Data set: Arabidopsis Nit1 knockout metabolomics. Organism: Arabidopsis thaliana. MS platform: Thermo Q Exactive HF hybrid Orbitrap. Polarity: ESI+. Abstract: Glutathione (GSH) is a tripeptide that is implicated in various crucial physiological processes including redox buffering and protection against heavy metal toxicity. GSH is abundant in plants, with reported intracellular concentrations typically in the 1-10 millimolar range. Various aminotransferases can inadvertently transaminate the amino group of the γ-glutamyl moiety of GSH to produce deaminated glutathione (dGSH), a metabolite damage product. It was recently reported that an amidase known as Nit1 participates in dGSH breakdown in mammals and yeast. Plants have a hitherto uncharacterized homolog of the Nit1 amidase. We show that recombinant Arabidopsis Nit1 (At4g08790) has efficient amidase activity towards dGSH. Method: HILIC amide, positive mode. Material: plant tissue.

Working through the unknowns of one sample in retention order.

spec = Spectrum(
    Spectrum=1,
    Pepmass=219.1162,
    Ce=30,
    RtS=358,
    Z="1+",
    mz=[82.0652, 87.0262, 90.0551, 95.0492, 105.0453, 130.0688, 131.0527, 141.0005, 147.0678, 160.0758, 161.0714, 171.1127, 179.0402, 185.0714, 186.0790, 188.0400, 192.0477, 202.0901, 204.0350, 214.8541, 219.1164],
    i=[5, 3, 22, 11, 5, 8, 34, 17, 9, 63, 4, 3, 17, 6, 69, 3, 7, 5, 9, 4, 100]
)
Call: Composition C9H19N2O2S+; not identified further. A better scan would help confirm this.

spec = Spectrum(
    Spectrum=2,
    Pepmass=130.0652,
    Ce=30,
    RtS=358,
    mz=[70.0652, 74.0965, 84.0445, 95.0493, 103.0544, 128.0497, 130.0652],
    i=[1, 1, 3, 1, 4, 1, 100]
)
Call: Composition C9H8N+; not identified further.

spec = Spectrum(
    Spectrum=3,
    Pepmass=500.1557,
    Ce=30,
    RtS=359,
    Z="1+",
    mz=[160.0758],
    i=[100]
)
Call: Formula candidates: C25H26NO10+ (93% of fragment height). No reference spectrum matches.

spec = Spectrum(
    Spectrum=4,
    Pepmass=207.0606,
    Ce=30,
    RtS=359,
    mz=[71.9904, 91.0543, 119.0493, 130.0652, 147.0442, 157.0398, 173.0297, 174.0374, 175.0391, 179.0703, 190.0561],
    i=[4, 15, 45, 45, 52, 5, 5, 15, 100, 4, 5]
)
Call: Small ions: 130.0652 C9H8N+, 91.0543 C7H7+. No formula scored well. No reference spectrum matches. The spectrum may be mixed.

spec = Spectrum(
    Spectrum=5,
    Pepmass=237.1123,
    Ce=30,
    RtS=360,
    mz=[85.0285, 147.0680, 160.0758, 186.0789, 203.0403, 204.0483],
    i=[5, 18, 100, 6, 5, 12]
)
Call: Composition C13H17O4+; not identified further. A better scan would help confirm this. Some main peaks are unassigned, so the spectrum may be mixed. The spectrum may be mixed.

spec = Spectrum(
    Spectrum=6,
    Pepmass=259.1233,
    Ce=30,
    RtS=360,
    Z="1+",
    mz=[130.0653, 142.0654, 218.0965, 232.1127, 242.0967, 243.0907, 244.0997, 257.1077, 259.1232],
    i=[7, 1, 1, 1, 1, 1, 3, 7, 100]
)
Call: Composition C18H15N2+; not identified further.
Peak assignments: 259.1232 precursor; 244.0997 C17H12N2+•; 242.0967 C18H12N+ (NH3 lost); 232.1127 C17H14N+ (HCN lost); 218.0965 C16H12N+ (C2H3N lost); 142.0654 C10H8N+; 130.0653 C9H8N+

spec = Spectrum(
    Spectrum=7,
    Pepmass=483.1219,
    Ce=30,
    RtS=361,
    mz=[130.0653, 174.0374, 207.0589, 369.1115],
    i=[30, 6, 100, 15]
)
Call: Tentative composition C16H27N4O9S2+.
Peak assignments: 207.0589 C10H11N2OS+; 174.0374 C10H8NS+; 130.0653 C9H8N+

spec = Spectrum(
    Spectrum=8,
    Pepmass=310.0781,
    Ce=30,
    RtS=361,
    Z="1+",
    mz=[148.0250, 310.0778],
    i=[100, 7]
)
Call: Tentative composition C11H20NO5S2+.
Peak assignments: 310.0778 precursor; 148.0250 C5H10NS2+
Chance of each structure for C11H19NO5S2 [M+H]+: 12% CSC=CCC(=N)SC1OC(CO)C(O)C(O)C1O (in silico); 88% something else

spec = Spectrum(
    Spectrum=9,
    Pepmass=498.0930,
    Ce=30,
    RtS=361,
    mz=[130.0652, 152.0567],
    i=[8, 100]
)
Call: Ion C18H20N5O10S+, likely [M+H]+ of C18H19N5O10S; structure open. Likely class: Purine nucleosides.
Peak assignments: 152.0567 C5H6N5O+; 130.0652 C9H8N+

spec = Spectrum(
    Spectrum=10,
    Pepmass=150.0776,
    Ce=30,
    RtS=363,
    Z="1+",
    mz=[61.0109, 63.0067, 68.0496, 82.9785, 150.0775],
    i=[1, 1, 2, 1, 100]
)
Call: Ion C6H8N5+, likely [M+H]+ of C6H7N5; structure open.
Peak assignments: 150.0775 precursor; 68.0496 C4H6N+ (C2H2N4 lost)
Chance of each structure for C6H7N5 [M+H]+: 17% CNc1ncnc2nc[nH]c12; 83% something else

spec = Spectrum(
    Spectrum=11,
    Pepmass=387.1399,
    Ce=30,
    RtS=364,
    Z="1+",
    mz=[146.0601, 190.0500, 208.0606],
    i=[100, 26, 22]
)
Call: Ion C16H23N2O9+, likely [M+NH4]+ of C16H19NO9; structure open.
Peak assignments: 208.0606 C10H10NO4+; 190.0500 C10H8NO3+; 146.0601 C9H8NO+
Chance of each structure for C16H19NO9 [M+NH4]+: 29% O=C(O)CC1(OC2OC(CO)C(O)C(O)C2O)C(=O)Nc2ccccc21; 18% O=C(O)CC1(O)C(=O)N(C2OC(CO)C(O)C(O)C2O)c2ccccc21; 8% O=C(O)C1=CC(O)c2cccc(OC3OC(CO)C(O)C(O)C3O)c2N1; 45% something else

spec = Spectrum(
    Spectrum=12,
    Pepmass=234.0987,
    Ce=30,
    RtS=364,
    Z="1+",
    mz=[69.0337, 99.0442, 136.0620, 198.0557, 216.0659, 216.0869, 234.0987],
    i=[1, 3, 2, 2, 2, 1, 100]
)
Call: Tentative composition C10H12N5O2+. A better scan would help confirm this.
Peak assignments: 234.0987 precursor; 136.0620 C5H6N5+ (C5H6O2 lost); 99.0442 C5H7O2+; 69.0337 C4H5O+

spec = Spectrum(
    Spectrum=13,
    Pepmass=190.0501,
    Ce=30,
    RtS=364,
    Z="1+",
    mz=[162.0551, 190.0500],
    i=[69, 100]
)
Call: Tentatively Kynurenic acid, O=C(O)c1cc(=O)c2ccccc2[nH]1 (C10H7NO3, [M+H]+).
Peak assignments: 190.0500 precursor; 162.0551 C9H8NO2+ (CO lost)
Chance of each structure for C10H7NO3 [M+H]+: 52% Kynurenic acid, O=C(O)c1cc(=O)c2ccccc2[nH]1; 7% 8-hydroxy-2-quinolinecarboxylic acid, O=C(O)c1ccc2cccc(O)c2n1; 41% something else

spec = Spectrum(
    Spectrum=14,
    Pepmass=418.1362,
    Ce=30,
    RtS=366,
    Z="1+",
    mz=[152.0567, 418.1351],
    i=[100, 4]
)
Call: Ion C18H20N5O7+, likely [M+H]+ of C18H19N5O7; structure open. Likely class: Purine nucleosides.
Peak assignments: 418.1351 precursor; 152.0567 C5H6N5O+

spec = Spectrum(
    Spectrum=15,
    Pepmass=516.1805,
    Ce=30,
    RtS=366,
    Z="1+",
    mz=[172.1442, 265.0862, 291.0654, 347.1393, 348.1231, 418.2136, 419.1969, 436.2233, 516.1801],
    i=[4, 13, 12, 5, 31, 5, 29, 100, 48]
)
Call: Tentatively cadabicine sulfate, O=C1C=Cc2ccc(OS(=O)(=O)O)c(c2)Oc2ccc(cc2)C=CC(=O)NCCCNCCCCN1 or a related isomer (C25H29N3O7S, [M+H]+). Likely class: Macrolactams.
Peak assignments: 516.1801 precursor; 436.2233 C25H30N3O4+ (SO3 lost); 419.1969 C25H27N2O4+ (H3NO3S lost); 418.2136 C25H28N3O3+ (H2O4S lost); 347.1393 C21H19N2O3+; 172.1442 C8H18N3O+
Chance of each structure for C25H29N3O7S [M+H]+: 33% cadabicine sulfate, O=C1C=Cc2ccc(OS(=O)(=O)O)c(c2)Oc2ccc(cc2)C=CC(=O)NCCCNCCCCN1; 5% O=C1C=Cc2ccc(cc2)Oc2cc(ccc2OS(=O)(=O)O)C=CC(=O)NCCCNCCCCN1 (in silico); 62% something else

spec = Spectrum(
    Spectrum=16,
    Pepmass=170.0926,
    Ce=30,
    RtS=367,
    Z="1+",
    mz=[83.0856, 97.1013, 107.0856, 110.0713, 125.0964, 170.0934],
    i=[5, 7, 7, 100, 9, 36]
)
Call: [M+H]+ of C7H11N3O2, probably Histidine methyl ester, COC(=O)C(N)Cc1c[nH]cn1. Likely class: Carboxylic acids and derivatives.
Peak assignments: 170.0934 precursor; 110.0713 C5H8N3+ histidine immonium; 83.0856 C6H11+ (CHN3O2 lost)
Chance of each structure for C7H11N3O2 [M+H]+: 78% Histidine methyl ester, COC(=O)C(N)Cc1c[nH]cn1; 22% something else

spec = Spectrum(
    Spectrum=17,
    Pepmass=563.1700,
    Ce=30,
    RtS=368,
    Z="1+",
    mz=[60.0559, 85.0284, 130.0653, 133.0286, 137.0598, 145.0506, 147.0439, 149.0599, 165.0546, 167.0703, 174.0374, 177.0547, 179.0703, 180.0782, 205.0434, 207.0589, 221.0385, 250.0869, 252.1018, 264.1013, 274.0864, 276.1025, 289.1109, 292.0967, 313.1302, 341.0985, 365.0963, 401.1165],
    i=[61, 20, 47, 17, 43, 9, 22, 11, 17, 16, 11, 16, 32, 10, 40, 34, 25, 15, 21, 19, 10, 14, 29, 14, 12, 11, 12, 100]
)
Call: Neutral losses: C6H10O5 to 401.1165. Small ions: 145.0506 C7H5N4+, 137.0598 C8H9O2+, 130.0653 C9H8N+, 85.0284 C4H5O2+. No formula scored well. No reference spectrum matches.

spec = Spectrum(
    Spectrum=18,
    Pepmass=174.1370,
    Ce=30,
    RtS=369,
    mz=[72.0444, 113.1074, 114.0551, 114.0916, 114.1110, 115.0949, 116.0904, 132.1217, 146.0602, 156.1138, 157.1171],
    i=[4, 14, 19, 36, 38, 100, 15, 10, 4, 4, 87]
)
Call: Small ions: 114.0916 C6H12NO+, 113.1074 C6H13N2+. No formula scored well. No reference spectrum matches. The spectrum may be mixed.

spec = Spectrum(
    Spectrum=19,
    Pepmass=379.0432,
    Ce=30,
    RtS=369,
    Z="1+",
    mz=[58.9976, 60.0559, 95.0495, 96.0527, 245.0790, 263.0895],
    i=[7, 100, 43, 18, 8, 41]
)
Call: Composition C15H16KO9+; not identified further. Another ion of the same compound would help confirm this.
